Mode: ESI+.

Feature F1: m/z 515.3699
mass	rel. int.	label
195.0278	9
201.0556	11
219.0456	8
221.1888	8	C15H25O+
279.2615	8
365.3524	9
390.1572	10
397.1655	8
443.2632	10
455.3489	100	C28H48NaO3+ (C2H4O2 lost)
455.5088	9
456.3482	29
462.2076	8
466.4089	8
487.3515	8
513.3954	15
513.4225	14
515.3652	38	precursor
Assignment: Likely formula C30H52O5 ([M+Na]+, ion C30H52NaO5+). This scan alone may not settle the call. Eluted at 9.5 min.
Structure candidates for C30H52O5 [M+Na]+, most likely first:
  0.14 25-acetoxy-ergosta-3beta,5alpha,6beta-triol, CC(=O)OC(C)(C)C(C)CCC(C)C1CCC2C3CC(O)C4(O)CC(O)CCC4(C)C3CCC12C
  0.04 CC(=O)OC(C)(C)C(C)CCC(C)C1CCC2C3CC(O)C4CC(O)CCC4(C)C3(O)CCC12C
  0.82 not listed

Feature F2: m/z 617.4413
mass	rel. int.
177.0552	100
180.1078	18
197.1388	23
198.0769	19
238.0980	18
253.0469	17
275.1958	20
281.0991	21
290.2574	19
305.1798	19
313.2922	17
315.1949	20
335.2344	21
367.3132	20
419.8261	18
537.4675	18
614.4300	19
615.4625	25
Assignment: Best ion formula, uncertain: C37H61O7+. Another ion of the same compound would help confirm this. Much of the strong signal is not assigned to this ion. Eluted at 9.4 min.

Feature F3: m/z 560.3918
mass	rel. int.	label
236.1283	16	C13H18NO3+
247.0937	6	C12H16NaO4+
269.1265	4
276.1201	12	C13H19NNaO4+
309.1985	4
310.2099	4
336.1364	5
356.3196	5
388.2483	6
446.2439	5
448.2659	41	C23H39NNaO6+
449.2660	5
458.2749	4
500.3707	13	C29H51NNaO4+ (C2H4O2 lost)
503.3320	4	C28H48NaO6+ (C3H7N lost)
535.2700	5
558.3872	7
560.3907	100	precursor
Assignment: Likely formula C31H55NO6 ([M+Na]+, ion C31H55NNaO6+). This scan alone may not settle the call. Eluted at 9.1 min.

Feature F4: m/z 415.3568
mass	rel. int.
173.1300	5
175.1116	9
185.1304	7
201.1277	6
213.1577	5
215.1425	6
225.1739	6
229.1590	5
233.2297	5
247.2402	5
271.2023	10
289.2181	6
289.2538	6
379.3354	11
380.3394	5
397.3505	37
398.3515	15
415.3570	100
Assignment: Best ion formula, uncertain: C28H47O2+. Eluted at 9.2 min.

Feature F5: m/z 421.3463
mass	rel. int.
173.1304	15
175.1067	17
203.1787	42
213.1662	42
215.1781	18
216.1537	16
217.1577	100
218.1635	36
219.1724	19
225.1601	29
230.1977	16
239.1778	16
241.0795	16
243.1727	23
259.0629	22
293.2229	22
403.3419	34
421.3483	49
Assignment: Best ion formula, uncertain: C30H45O+. Eluted at 9.5 min.

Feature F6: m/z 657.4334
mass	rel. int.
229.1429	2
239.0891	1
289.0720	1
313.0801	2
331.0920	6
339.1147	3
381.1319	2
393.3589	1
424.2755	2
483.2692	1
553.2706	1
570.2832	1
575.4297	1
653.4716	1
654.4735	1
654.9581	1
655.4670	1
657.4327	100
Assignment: Best ion formula, uncertain: C37H62NaO8+. Another ion of the same compound would help confirm this. Eluted at 9.4 min.

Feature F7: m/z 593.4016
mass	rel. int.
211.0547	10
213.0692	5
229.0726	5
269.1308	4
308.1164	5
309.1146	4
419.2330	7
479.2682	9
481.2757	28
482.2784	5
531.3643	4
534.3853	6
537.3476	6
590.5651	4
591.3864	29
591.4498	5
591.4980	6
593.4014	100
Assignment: Best ion formula, uncertain: C32H58NaO8+. Eluted at 9.6 min.

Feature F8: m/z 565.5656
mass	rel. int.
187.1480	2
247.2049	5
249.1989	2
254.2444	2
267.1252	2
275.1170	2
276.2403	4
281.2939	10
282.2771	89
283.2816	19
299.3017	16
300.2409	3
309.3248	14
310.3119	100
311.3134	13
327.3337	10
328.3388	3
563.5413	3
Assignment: Composition C36H73N2O2+; not identified further. This scan alone may not settle the call. Eluted at 9.5 min.

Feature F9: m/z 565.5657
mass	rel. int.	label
247.2065	16	C17H27O+
248.2088	2
281.2964	14
282.2784	100	C18H36NO+
282.3184	3
283.2837	14
284.2872	5
299.3063	10	C18H39N2O+
300.3138	4
309.3260	17	C20H41N2+
310.3104	75	C20H40NO+
311.3143	10
312.3121	3
327.3376	13	C20H43N2O+
328.3375	4
356.1190	6
517.3275	4
562.2791	3
Assignment: [M+H]+ of C36H72N2O2; probably N-[2-(hexadecanoylamino)ethyl]octadecanamide, CCCCCCCCCCCCCCCCCC(=O)NCCNC(=O)CCCCCCCCCCCCCCC or a near isomer. Eluted at 9.5 min.
Structure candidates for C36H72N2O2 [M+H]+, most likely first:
  0.71 N-[2-(hexadecanoylamino)ethyl]octadecanamide, CCCCCCCCCCCCCCCCCC(=O)NCCNC(=O)CCCCCCCCCCCCCCC
  0.29 not listed

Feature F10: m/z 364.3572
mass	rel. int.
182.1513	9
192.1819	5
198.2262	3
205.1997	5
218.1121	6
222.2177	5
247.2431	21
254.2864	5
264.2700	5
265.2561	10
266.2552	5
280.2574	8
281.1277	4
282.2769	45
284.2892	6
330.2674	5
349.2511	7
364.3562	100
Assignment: Best ion formula, uncertain: C24H46NO+. This scan alone may not settle the call. Eluted at 9.2 min.

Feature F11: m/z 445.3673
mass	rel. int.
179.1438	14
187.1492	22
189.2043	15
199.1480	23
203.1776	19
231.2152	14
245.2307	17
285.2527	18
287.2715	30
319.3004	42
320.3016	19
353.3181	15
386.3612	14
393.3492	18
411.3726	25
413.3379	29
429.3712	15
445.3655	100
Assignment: Best ion formula, uncertain: C29H49O3+. Eluted at 9.8 min.

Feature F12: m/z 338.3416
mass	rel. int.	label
191.1796	18
198.1856	23	C12H24NO+
205.1963	19
212.2371	14	C14H30N+
219.2117	21
233.2269	16
237.2211	14	C16H29O+
240.2698	15
247.2404	13
254.2810	18
296.3297	83	C20H42N+ (C2H2O lost)
297.3336	17
303.3029	65	C22H39+ (H2O + NH3 lost)
304.3056	13
320.3336	32
321.3159	58	C22H41O+ (NH3 lost)
322.3182	15
338.3397	100	precursor
Assignment: A weak lead: FA 22:1 amide, C22H43NO, [M+H]+. Eluted at 9.3 min.

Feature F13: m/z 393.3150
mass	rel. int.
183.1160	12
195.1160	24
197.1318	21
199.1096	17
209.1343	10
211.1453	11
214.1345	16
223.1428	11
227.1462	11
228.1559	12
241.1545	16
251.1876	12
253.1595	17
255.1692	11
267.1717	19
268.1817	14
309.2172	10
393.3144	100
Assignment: Best ion formula, uncertain: C28H41O+. Eluted at 9.6 min.

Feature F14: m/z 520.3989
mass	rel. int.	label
190.1218	7	C12H16NO+
191.0073	4
191.1041	23
208.0539	6
208.1389	4
209.1174	4	C12H17O3+
219.1011	4
232.1337	15	C14H18NO2+
250.1430	100	C14H20NO3+
251.1488	16
278.1390	24	C15H20NO4+
279.1415	4
296.1496	18	C15H22NO5+
297.1523	6
362.2714	6
408.2764	13
409.2770	5
520.3983	21	precursor
Assignment: Best ion formula, uncertain: C31H54NO5+. This scan alone may not settle the call. Eluted at 9.6 min.

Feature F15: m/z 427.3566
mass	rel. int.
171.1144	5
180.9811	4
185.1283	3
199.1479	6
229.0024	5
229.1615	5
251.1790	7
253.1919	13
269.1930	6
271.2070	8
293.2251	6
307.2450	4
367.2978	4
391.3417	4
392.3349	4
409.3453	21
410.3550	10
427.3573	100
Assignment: Composition C29H47O2+; not identified further. Eluted at 9.3 min.

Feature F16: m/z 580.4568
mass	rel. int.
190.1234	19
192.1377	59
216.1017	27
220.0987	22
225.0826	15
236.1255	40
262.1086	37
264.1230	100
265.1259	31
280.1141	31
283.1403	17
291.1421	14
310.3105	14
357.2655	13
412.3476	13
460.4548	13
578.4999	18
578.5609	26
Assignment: Best ion formula, uncertain: C34H62NO6+. Another ion of the same compound would help confirm this. Eluted at 9.8 min.

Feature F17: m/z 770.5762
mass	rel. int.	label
184.0732	22	C9H12O4+•
260.2382	7	C18H30N+
261.2213	7	C18H29O+
273.2202	12	C19H29O+
278.2457	27
290.2467	100	C19H32NO+
291.2366	20
300.2878	8
308.2578	40	C19H34NO2+
309.2591	10
376.3171	12
560.5052	9	C36H66NO3+
572.5063	28
573.5095	13
574.5165	10
590.5154	22	C37H68NO4+
591.5226	7
597.4879	7
Assignment: Probably HexCer 37:3;O4, C43H79NO10, as [M+H]+. Eluted at 9.5 min.

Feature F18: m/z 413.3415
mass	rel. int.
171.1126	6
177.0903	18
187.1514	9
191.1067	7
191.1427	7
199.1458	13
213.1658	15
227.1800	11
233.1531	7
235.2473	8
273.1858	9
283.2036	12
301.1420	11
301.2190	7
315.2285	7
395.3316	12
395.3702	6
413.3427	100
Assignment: Composition C28H45O2+; not identified further. Eluted at 9.3 min.

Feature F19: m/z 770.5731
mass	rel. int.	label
181.1609	12
184.0733	100	C5H15NO4P+
255.2037	11
259.2594	10
266.2533	9
277.2176	11
308.2616	15
353.2247	10
396.3412	9
413.3617	12	C25H49O4+
421.3383	10
429.3695	22
576.5316	24
597.4908	14
598.4934	10	C35H69NO4P+
613.5175	55	C40H69O4+
767.5413	10
768.4997	13
Assignment: Best ion formula, uncertain: C43H81NO8P+. This scan alone may not settle the call. Eluted at 9.4 min.

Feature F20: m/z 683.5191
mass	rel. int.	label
174.1267	7	C12H16N+
216.1363	9
228.0840	12
234.1489	19	C14H20NO2+
244.1346	12
246.1467	9
262.1403	27
273.1414	7
280.1575	21	C18H20N2O+•
288.1231	15	C16H18NO4+
290.1361	25
306.1302	15
308.1491	100	C16H22NO5+
309.1536	21
331.1315	13
400.2305	8
519.3704	19
680.6031	13
Assignment: Best ion formula, uncertain: C38H71N2O8+. Another ion of the same compound would help confirm this. Eluted at 9.8 min.

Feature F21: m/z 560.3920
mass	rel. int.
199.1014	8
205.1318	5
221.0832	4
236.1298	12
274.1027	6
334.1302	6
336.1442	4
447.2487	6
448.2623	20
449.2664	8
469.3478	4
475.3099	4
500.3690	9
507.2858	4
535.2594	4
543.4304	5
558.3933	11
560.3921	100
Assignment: Best ion formula, uncertain: C31H55NNaO6+. This scan alone may not settle the call. Eluted at 9.2 min.

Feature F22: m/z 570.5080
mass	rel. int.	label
219.2131	15
237.2432	9
245.2251	11	C18H29+
250.2519	28	C17H32N+
262.2532	94	C18H32N+
263.2487	28
264.2435	9
268.2617	11
272.2561	10
280.2639	100	C18H34NO+
281.2677	19
298.2732	62	C18H36NO2+
317.2796	9
326.2702	10	C19H36NO3+
534.4838	45
535.4958	10
552.4977	39	C34H66NO4+ (H2O lost)
553.5165	21
Assignment: Likely formula C34H67NO5 ([M+H]+, ion C34H68NO5+). Eluted at 9.8 min.

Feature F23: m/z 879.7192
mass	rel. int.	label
429.3696	2
451.3542	100	C29H48NaO2+
452.3570	26
453.3604	6
469.3634	40	C29H50NaO3+
470.3661	8
471.3594	1
Assignment: Best ion formula, uncertain: C58H96NaO4+. Class: Steroids and steroid derivatives. Eluted at 9.5 min.

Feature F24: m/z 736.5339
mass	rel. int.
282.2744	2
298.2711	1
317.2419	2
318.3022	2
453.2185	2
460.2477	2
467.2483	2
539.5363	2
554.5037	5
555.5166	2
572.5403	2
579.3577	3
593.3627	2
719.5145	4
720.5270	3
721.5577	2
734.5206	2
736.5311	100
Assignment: Best ion formula, uncertain: C40H75NNaO9+. Another ion of the same compound would help confirm this. Eluted at 9.5 min.

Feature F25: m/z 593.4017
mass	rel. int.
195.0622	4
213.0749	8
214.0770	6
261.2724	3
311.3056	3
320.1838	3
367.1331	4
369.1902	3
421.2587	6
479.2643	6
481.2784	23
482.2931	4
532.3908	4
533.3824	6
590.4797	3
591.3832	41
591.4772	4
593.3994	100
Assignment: Best ion formula, uncertain: C32H58NaO8+. This scan alone may not settle the call. Eluted at 9.6 min.

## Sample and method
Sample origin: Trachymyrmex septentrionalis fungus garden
Acquired on: maXis
Study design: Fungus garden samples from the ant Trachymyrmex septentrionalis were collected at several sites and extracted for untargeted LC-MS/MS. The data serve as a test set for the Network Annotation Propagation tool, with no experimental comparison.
Material: fungus garden
Extract: dichloromethane/methanol
Method: C18 reversed phase, ESI, maXis Q-TOF
Title: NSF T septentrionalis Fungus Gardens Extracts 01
